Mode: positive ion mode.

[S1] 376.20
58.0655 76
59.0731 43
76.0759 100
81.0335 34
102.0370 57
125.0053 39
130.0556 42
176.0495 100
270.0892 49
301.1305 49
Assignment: Low-mass fragments fit 81.0335 C5H5O+, 76.0759 C3H10NO+, 58.0655 C3H8N+. It comes off at 9.5 min.

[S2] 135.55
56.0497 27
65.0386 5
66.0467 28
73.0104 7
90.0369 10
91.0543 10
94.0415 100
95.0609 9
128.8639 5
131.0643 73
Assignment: Unassigned. It comes off at 9.5 min.

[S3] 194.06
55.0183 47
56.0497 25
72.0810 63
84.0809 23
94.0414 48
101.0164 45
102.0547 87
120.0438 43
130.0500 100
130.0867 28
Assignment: Low-mass fragments fit 130.0867 C6H12NO2+, 130.0500 C5H8NO3+, 102.0547 C4H8NO2+, 72.0810 C4H10N+, 56.0497 C3H6N+, 55.0183 C3H3O+. It comes off at 9.6 min.

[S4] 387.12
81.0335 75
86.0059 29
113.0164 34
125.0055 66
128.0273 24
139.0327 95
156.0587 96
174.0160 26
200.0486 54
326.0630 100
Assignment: Low-mass fragments fit 81.0335 C5H5O+. It comes off at 9.6 min.

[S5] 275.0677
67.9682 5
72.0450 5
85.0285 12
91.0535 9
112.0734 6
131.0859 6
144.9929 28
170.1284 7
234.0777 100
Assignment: Low-mass fragments fit 131.0859 C10H11+, 85.0285 C4H5O2+. It comes off at 9.7 min.

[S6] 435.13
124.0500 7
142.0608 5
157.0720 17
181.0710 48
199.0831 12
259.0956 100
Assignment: Unassigned. It comes off at 9.7 min.

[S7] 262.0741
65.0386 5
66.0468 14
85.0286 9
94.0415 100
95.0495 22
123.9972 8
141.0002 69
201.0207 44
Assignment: Low-mass fragments fit 95.0495 C6H7O+, 85.0286 C4H5O2+, 65.0386 C5H5+. It comes off at 9.8 min.

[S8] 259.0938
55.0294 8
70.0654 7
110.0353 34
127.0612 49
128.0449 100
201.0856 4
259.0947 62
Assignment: Low-mass fragments fit 110.0353 C4H4N3O+, 70.0654 C4H8N+, 55.0294 C2H3N2+. It comes off at 9.9 min.

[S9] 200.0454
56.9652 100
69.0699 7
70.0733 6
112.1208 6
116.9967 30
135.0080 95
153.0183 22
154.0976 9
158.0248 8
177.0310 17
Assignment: Low-mass fragments fit 69.0699 C5H9+. It comes off at 10.2 min.

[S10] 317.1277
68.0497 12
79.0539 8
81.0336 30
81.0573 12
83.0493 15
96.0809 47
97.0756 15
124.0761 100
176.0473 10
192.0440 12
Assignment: Low-mass fragments fit 124.0761 C7H10NO+, 97.0756 C5H9N2+, 96.0809 C6H10N+, 83.0493 C5H7O+, 81.0336 C5H5O+, 79.0539 C6H7+, 68.0497 C4H6N+. It comes off at 10.3 min.

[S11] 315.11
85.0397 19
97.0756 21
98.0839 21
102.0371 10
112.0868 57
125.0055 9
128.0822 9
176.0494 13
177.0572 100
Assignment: Low-mass fragments fit 128.0822 C5H10N3O+, 112.0868 C5H10N3+, 97.0756 C5H9N2+, 85.0397 C3H5N2O+. It comes off at 10.4 min.

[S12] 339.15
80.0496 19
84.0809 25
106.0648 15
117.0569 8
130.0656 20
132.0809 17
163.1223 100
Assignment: Low-mass fragments fit 132.0809 C9H10N+, 130.0656 C9H8N+, 106.0648 C7H8N+, 84.0809 C5H10N+, 80.0496 C5H6N+. Commonly read as 130.0656 (indole methylene), 84.0809 (lysine or pipecolate immonium), though other structures fit. It comes off at 10.4 min.

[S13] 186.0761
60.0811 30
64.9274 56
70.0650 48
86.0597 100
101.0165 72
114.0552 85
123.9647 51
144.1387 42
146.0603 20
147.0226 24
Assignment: Low-mass fragments fit 114.0552 C5H8NO2+, 86.0597 C4H8NO+, 70.0650 C4H8N+, 60.0811 C3H10N+. Commonly read as 70.0650 (proline immonium), though other structures fit. It comes off at 10.5 min.

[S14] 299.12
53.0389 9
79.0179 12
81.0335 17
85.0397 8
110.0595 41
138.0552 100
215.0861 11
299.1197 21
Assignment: Low-mass fragments fit 85.0397 C3H5N2O+, 81.0335 C5H5O+, 79.0179 C5H3O+, 53.0389 C4H5+. It comes off at 10.7 min.

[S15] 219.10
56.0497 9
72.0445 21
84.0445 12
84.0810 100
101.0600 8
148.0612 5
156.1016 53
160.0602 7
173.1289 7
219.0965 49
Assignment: Low-mass fragments fit 156.1016 C8H14NO2+, 101.0600 C5H9O2+, 84.0810 C5H10N+, 84.0445 C4H6NO+, 72.0445 C3H6NO+, 56.0497 C3H6N+. Commonly read as 84.0810 (lysine or pipecolate immonium), though other structures fit. It comes off at 10.8 min.

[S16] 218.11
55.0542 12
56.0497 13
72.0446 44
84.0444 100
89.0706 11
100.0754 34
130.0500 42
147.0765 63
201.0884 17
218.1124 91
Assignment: Low-mass fragments fit 89.0706 C3H9N2O+. It comes off at 10.9 min.

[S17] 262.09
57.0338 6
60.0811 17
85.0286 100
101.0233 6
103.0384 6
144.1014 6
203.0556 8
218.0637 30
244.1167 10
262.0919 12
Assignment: Low-mass fragments fit 85.0286 C4H5O2+, 60.0811 C3H10N+, 57.0338 C3H5O+. Commonly read as 85.0286 (the acylcarnitine marker), though other structures fit. It comes off at 10.9 min.

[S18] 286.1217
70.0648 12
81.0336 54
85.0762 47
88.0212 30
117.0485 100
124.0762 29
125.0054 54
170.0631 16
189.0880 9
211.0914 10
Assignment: Low-mass fragments fit 85.0762 C4H9N2+, 81.0336 C5H5O+, 70.0648 C4H8N+. It comes off at 11.2 min.

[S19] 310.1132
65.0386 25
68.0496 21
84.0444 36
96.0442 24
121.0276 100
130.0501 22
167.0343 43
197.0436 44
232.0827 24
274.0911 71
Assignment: Low-mass fragments fit 130.0501 C5H8NO3+, 96.0442 C5H6NO+, 84.0444 C4H6NO+, 68.0496 C4H6N+, 65.0386 C5H5+. Commonly read as 84.0444 (glutamate or glutamine fragment), though other structures fit. It comes off at 11.3 min.

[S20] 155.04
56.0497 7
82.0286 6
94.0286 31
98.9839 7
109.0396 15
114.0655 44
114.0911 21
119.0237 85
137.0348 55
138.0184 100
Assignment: Low-mass fragments fit 94.0286 C5H4NO+, 82.0286 C4H4NO+. It comes off at 11.3 min.

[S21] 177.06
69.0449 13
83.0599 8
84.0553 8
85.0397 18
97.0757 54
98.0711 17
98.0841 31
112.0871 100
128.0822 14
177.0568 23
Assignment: Low-mass fragments fit 98.0711 C4H8N3+. It comes off at 11.4 min.

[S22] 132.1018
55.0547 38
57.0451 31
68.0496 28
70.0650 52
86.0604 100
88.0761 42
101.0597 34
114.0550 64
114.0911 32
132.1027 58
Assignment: Low-mass fragments fit 114.0911 C6H12NO+, 101.0597 C5H9O2+, 88.0761 C4H10NO+, 86.0604 C4H8NO+, 70.0650 C4H8N+, 57.0451 C2H5N2+, 55.0547 C4H7+. Commonly read as 70.0650 (proline immonium), though other structures fit. It comes off at 11.5 min.

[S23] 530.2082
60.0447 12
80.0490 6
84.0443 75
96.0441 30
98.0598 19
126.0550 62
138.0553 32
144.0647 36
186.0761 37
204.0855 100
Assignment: Low-mass fragments fit 138.0553 C7H8NO2+, 126.0550 C6H8NO2+, 98.0598 C5H8NO+, 96.0441 C5H6NO+, 84.0443 C4H6NO+, 80.0490 C5H6N+, 60.0447 C2H6NO+. Commonly read as 84.0443 (glutamate or glutamine fragment), though other structures fit. It comes off at 11.5 min.

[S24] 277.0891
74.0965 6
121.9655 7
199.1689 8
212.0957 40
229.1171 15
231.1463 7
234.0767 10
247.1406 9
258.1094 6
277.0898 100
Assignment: Low-mass fragments fit 74.0965 C4H12N+. It comes off at 11.6 min.

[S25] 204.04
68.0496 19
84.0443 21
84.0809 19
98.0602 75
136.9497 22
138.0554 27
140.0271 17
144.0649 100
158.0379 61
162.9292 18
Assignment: Low-mass fragments fit 84.0443 C4H6NO+, 68.0496 C4H6N+. Commonly read as 84.0443 (glutamate or glutamine fragment), though other structures fit. It comes off at 11.6 min.

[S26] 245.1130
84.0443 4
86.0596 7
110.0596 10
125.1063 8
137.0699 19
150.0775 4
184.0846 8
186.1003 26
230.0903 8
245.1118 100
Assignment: Low-mass fragments fit 150.0775 C6H8N5+, 110.0596 C6H8NO+, 84.0443 C4H6NO+. Commonly read as 84.0443 (glutamate or glutamine fragment), though other structures fit. It comes off at 11.8 min.

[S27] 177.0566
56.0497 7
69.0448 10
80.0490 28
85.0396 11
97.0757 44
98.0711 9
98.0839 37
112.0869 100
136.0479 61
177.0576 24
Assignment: Low-mass fragments fit 112.0869 C5H10N3+, 98.0711 C4H8N3+, 97.0757 C5H9N2+. It comes off at 11.9 min.

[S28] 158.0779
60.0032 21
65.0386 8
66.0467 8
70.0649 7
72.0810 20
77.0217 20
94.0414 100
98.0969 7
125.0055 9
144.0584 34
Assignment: Low-mass fragments fit 72.0810 C4H10N+. It comes off at 11.9 min.

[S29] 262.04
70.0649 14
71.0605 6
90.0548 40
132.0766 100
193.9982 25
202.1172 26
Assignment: No annotation. It comes off at 12.1 min.

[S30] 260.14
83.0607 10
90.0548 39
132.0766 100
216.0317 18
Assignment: Low-mass fragments fit 90.0548 C3H8NO2+, 83.0607 C4H7N2+. It comes off at 12.1 min.

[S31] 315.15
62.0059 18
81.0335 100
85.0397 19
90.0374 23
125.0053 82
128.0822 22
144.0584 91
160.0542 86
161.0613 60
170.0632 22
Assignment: Low-mass fragments fit 128.0822 C5H10N3O+, 85.0397 C3H5N2O+, 81.0335 C5H5O+. It comes off at 12.2 min.

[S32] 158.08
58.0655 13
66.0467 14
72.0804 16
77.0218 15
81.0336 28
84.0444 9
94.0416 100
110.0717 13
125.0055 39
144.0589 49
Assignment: Low-mass fragments fit 110.0717 C5H8N3+, 84.0444 C4H6NO+, 81.0336 C5H5O+, 72.0804 C4H10N+, 58.0655 C3H8N+. It comes off at 12.2 min.

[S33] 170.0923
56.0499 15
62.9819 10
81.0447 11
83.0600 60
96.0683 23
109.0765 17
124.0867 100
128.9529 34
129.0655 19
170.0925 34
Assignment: Low-mass fragments fit 129.0655 C5H9N2O2+, 124.0867 C6H10N3+, 109.0765 C6H9N2+, 83.0600 C4H7N2+, 81.0447 C4H5N2+, 56.0499 C3H6N+. It comes off at 12.4 min.

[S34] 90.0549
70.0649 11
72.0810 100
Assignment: No confident match or formula. It comes off at 12.5 min.

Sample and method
Sample origin: Homo sapiens
Mass spectrometer: Q Exactive
Preparation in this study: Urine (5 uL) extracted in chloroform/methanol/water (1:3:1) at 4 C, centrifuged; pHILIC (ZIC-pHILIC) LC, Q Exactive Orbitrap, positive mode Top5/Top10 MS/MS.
Sample: clinical group: resistant hypertension patients; extract: chloroform/methanol/water (1:3:1); smoking: ExSmoker; material: urine; method: pHILIC, Q Exactive, positive mode MS/MS
Data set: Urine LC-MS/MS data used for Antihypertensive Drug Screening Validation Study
